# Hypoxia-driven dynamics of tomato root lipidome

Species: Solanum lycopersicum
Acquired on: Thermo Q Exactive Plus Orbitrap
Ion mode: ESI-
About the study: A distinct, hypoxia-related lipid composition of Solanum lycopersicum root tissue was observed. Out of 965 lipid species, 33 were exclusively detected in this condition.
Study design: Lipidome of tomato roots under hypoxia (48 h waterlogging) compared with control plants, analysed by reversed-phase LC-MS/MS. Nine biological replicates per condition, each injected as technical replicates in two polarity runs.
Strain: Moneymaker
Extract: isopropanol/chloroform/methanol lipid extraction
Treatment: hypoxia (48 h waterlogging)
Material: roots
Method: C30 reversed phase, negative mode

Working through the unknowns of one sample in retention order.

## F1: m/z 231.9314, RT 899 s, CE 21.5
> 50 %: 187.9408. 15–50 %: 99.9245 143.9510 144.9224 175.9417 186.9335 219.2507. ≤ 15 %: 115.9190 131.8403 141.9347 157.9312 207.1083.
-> Reads as inorganic or metal-containing ion.

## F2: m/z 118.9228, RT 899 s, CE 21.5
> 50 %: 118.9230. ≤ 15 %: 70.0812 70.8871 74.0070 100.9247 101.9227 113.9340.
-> Reads as inorganic or metal-containing ion. This scan alone may not settle the call. The spectrum may be mixed.

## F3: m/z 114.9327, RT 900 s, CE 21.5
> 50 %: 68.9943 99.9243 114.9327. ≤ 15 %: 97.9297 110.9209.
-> Reads as inorganic or metal-containing ion. This scan alone may not settle the call. The spectrum may be mixed.
